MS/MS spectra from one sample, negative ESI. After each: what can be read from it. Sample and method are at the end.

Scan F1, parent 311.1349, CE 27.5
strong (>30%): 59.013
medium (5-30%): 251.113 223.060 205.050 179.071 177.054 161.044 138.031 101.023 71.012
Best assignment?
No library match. No formula scored well. Precursor loses C2H4O2 to 251.113. Fragments with one fitting formula: 138.031 C5H4N3O2-.

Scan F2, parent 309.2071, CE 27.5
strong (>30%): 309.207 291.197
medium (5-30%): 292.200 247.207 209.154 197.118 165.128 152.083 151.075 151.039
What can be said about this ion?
Best ion formula, uncertain: C18H29O4-. The call may need more than this one scan.

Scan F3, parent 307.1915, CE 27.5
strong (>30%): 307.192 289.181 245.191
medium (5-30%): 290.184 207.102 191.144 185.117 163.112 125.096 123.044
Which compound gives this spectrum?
Best ion formula, uncertain: C18H27O4-. The call may need more than this one scan.

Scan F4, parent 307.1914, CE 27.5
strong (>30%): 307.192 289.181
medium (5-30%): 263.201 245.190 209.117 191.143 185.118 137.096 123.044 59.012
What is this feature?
Best ion formula, uncertain: C18H27O4-. The call may need more than this one scan.

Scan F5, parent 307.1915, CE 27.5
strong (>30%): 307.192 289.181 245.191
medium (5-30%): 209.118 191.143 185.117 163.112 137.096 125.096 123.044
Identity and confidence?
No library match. Formula candidates: C18H27O4- 0.97. Assuming C18H27O4-: assigned ions: 289.181 C18H25O3-, 245.191 C17H25O-, 209.118 C12H17O3-, 191.143 C13H19O-. Precursor loses H2O to 289.181.

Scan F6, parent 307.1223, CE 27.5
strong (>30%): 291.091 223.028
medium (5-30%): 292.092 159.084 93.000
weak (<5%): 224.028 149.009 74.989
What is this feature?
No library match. Formula candidates: C13H23O6S- 0.17.

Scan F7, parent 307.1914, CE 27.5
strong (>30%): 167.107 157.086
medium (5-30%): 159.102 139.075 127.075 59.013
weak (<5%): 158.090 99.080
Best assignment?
Best ion formula, uncertain: C18H27O4-.

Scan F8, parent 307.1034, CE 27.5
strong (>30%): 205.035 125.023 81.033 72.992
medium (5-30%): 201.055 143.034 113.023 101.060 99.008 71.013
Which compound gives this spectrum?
C12H19O9-; most likely C12H20O9 as [M-H]-. No structure assigned.

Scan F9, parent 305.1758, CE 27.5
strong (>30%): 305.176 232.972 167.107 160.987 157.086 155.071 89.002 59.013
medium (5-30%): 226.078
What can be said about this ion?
Best ion formula, uncertain: C18H25O4-.

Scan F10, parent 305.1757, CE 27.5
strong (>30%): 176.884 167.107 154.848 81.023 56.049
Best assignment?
C18H25O4-; most likely C18H26O4 as [M-H]-. No structure assigned. Much of the strong signal is not assigned to this ion.

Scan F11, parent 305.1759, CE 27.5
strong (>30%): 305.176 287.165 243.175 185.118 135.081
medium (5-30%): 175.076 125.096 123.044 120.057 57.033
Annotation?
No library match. No formula scored well. Precursor loses H2O to 287.165. Fragments with one fitting formula: 120.057 C6H6N3-.

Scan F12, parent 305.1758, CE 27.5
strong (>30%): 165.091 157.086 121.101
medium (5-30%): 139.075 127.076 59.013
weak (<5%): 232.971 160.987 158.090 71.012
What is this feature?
Peaks explained: 165.091 C10H13O2-, 127.076 C7H11O2-. Best ion formula, uncertain: C18H25O4-.

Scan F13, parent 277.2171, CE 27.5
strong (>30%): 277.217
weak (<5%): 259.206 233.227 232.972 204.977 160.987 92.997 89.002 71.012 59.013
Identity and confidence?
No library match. No formula scored well. Precursor loses H2O to 259.206, CO2 to 233.227.

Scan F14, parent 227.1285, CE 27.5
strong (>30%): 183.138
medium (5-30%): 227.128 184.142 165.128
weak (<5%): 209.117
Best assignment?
Best ion formula, uncertain: C12H19O4-. The call may need more than this one scan.

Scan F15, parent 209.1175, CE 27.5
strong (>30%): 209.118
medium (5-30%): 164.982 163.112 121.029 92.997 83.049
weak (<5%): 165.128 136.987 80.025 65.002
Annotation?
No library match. No formula scored well. Precursor loses CO2 to 165.128, CH2O2 to 163.112. Fragments with one fitting formula: 80.025 C3H2N3-.

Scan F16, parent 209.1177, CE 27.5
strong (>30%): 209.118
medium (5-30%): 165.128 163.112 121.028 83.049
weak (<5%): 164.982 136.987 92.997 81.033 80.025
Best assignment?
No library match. No formula scored well. Precursor loses CO2 to 165.128, CH2O2 to 163.112.

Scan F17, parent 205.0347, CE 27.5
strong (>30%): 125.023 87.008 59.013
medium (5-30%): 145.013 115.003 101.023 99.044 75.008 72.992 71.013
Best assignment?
Best ion formula, uncertain: C7H9O7-. The call may need more than this one scan.

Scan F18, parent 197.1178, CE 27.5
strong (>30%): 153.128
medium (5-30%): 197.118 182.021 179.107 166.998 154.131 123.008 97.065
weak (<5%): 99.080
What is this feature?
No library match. No formula scored well. Precursor loses H2O to 179.107, CO2 to 153.128.

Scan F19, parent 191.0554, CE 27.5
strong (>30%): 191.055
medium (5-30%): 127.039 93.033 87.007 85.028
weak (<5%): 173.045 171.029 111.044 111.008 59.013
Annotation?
Best ion formula, uncertain: C7H11O6-. The call may need more than this one scan.

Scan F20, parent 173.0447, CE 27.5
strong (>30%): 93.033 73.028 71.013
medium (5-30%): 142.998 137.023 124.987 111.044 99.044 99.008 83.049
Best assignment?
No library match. No formula scored well. Precursor loses 2 H2O to 137.023, C2H2O3 to 99.044.

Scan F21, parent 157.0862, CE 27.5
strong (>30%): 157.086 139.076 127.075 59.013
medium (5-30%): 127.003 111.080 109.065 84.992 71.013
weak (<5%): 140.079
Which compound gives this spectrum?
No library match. No formula scored well. Precursor loses H2O to 139.076, CH2O to 127.075, CH2O2 to 111.080.

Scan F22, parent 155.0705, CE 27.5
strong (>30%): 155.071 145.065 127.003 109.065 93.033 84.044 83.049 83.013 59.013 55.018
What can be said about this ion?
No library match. No formula scored well. Precursor loses CH2O2 to 109.065.

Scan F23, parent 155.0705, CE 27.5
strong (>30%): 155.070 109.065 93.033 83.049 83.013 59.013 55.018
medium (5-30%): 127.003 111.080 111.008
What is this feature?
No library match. No formula scored well. Precursor loses CO2 to 111.080, CH2O2 to 109.065.

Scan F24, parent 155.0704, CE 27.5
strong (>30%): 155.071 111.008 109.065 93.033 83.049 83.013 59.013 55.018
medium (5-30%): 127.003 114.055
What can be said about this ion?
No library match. No formula scored well. Precursor loses CH2O2 to 109.065.

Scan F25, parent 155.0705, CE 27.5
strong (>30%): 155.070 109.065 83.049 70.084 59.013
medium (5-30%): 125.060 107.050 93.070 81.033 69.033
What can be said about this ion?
Best ion formula, uncertain: C8H11O3-.

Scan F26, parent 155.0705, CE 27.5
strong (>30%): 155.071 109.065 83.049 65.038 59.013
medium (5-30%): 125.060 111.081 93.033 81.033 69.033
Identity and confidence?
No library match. No formula scored well. Precursor loses CH2O to 125.060, CO2 to 111.081, CH2O2 to 109.065.

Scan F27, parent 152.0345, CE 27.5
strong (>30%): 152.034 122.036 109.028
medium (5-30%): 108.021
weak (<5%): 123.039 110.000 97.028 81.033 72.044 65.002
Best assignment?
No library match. No formula scored well. Precursor loses HNCO to 109.028. Fragments with one fitting formula: 122.036 C5H4N3O-, 108.021 C4H2N3O-.

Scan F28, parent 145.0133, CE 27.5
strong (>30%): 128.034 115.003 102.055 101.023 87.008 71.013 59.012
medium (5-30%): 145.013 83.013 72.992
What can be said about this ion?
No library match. No formula scored well. Precursor loses CH2O to 115.003, CO2 to 101.023, C2H2O3 to 71.013, C3H2O3 to 59.012.

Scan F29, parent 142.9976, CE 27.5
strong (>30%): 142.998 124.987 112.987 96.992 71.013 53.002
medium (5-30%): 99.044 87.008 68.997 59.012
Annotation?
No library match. No formula scored well. Precursor loses H2O to 124.987, CH2O to 112.987, CH2O2 to 96.992, C2H2O3 to 68.997.

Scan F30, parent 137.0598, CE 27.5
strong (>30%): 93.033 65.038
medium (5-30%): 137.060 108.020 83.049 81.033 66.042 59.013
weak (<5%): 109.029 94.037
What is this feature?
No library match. No formula scored well. Precursor loses C6H6 to 59.013. Fragments with one fitting formula: 108.020 C4H2N3O-.

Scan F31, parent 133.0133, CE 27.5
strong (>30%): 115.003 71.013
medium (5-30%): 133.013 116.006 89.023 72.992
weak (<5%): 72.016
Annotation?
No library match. No formula scored well. Precursor loses H2O to 115.003, C2H4O2 to 72.992.

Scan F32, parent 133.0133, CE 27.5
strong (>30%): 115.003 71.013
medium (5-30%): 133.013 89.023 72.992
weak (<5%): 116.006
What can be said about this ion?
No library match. No formula scored well. Precursor loses H2O to 115.003, C2H4O2 to 72.992.

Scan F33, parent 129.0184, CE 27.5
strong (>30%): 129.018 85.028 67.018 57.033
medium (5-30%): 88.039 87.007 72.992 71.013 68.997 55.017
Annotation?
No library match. No formula scored well. Precursor loses C2H2O to 87.007, CO2 to 85.028, C2H4O2 to 68.997, C2H2O3 to 55.017.

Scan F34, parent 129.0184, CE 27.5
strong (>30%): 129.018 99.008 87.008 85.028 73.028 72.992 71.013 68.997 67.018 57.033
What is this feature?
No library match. No formula scored well. Precursor loses CH2O to 99.008, C2H2O to 87.008, CO2 to 85.028, C2H4O2 to 68.997.

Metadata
Organism listed for the study: Triadica sebifera
Mass spectrometer: Q Exactive
Study: Reference metabolome of Triadica sebifera, several tissues, redundant spectra removed
